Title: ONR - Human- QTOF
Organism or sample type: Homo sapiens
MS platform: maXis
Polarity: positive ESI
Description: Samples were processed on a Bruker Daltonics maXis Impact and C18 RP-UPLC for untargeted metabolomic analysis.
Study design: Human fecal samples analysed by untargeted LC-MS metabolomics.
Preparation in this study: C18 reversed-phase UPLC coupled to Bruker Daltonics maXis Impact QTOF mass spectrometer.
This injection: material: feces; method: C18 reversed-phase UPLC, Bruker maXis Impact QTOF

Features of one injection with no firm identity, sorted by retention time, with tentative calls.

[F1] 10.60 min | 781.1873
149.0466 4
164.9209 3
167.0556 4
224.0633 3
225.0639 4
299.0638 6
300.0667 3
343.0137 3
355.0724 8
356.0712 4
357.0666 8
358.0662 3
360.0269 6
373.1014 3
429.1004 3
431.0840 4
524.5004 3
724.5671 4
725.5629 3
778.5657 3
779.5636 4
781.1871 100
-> Likely siloxane background ion. This scan alone may not settle the call. (p = 0.93)

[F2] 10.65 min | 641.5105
106.0498 20 C3H8NO3+
145.0606 42 C5H9N2O3+
163.0710 12 C5H11N2O4+
219.2093 6
237.2215 100 C16H29O+
238.2253 18
266.2487 53 C17H32NO+
267.2519 9
280.2618 5
294.2428 68 C18H32NO2+
295.2457 15
312.2530 24 C18H34NO3+
313.2582 5
361.1977 5 C16H29N2O7+
381.2756 30 C21H37N2O4+
382.2765 6
399.2851 26 C21H39N2O5+
400.2850 6
623.5030 4
-> Likely formula C36H68N2O7 ([M+H]+, ion C36H69N2O7+). (p = 1.00).
Candidates for C36H68N2O7 [M+H]+, with the chance of each: Topostin D (D640), CCCCCCCCCCCCCC(CC(=O)NCC(=O)NC(CO)C(=O)O)OC(=O)CCCCCCCCCCCC(C)C, p=0.21; CC(C)CCCCCCCCCCCC(=O)OC(CCCCCCCCCCC(C)C)CC(=O)NCC(=O)NC(CO)C(=O)O, p=0.20; NAGlySer 15:0/16:0, CCCCCCCCCCCCCCC(=O)OC(CCCCCCCC)CCCCCCC(=O)NCC(=O)NC(CO)C(=O)O, p=0.13; none of these, p=0.46

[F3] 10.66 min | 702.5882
256.2637 14 C16H34NO+
257.2656 6
266.2852 14 C18H36N+
284.2959 34 C18H38NO+
285.2983 10
302.3040 14
417.2225 10
522.5247 100 C34H68NO2+
523.5273 35
524.5330 7
540.5343 31 C34H70NO3+
541.5373 12
566.5521 10 C36H72NO3+
643.4392 8
699.4751 5
699.5132 4
-> Tentatively the lipid HexCer 34:0;O2 (C40H79NO8, [M+H]+). (p = 0.62)

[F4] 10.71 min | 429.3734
137.1020 7
139.0758 4 C8H11O2+
149.0952 6
163.1120 15 C11H15O+
165.0909 100 C10H13O2+
166.0989 13 C10H14O2+•
167.0697 12
173.1321 6 C13H17+
175.1080 6
177.0900 17
179.1059 6 C11H15O2+
189.1254 8
191.1050 14
201.1226 7
204.1109 5
205.1236 21
219.1362 12
233.1526 5
427.3087 7
427.3368 8
429.3684 9 C29H49O2+ (precursor)
-> Ion formula C29H49O2+; adduct and structure open. Class: Prenol lipids. This scan alone may not settle the call. (p = 0.96).
Candidates for C29H48O2 [M+H]+, with the chance of each: Cc1c(C)c2c(c(C)c1O)CCC(C)(C=CCC(C)CCCC(C)CCCC(C)C)O2, p=0.23; none of these, p=0.77

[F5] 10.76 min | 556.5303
80.9482 8
95.0869 11
123.0412 12
142.9393 23
181.0852 9
252.2691 49 C17H34N+
253.2730 9
264.2700 51
268.2618 12
270.2796 74 C17H36NO+
271.2832 25
282.2765 16
288.2888 9 C17H38NO2+
312.2916 13
520.5089 42 C34H66NO2+ (loss of 2 H2O)
521.5125 19
538.5200 100 C34H68NO3+ (loss of H2O)
539.5220 39
540.5244 9
553.2784 14
553.6312 8
556.5292 8 C34H70NO4+ (precursor)
-> Ion formula probably C34H70NO4+. This scan alone may not settle the call. (p = 0.88)

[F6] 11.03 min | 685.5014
255.1209 4 C11H20NaO5+
399.2161 6
401.2303 100 C22H34NaO5+
402.2335 24
403.2376 4
683.4797 7
685.5032 67 C40H70NaO7+ (precursor)
-> Ion formula probably C40H70NaO7+. (p = 0.64)

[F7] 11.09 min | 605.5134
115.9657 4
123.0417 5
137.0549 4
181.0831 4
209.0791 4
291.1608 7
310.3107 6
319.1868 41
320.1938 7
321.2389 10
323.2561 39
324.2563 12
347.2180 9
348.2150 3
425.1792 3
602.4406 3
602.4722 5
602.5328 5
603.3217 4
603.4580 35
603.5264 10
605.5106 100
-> Ion formula probably C36H70NaO5+. Another ion of the same compound would help confirm this.

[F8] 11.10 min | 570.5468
123.0417 13
137.0558 7
181.0831 7
197.0792 9
233.1149 7
237.1129 6
254.2834 8 C17H36N+
266.2832 37
267.2865 10
268.2635 8 C17H34NO+
284.2955 50 C18H38NO+
285.2955 8
302.3069 15
308.2977 6
326.3052 8 C20H40NO2+
534.5230 24 C35H68NO2+ (loss of 2 H2O)
535.5287 10
552.5352 100 C35H70NO3+ (loss of H2O)
553.5340 32
554.5480 6
567.2711 6
570.5516 9 C35H72NO4+ (precursor)
-> Tentatively the lipid Cer 35:0;O3 (C35H71NO4, [M+H]+). (p = 0.50)
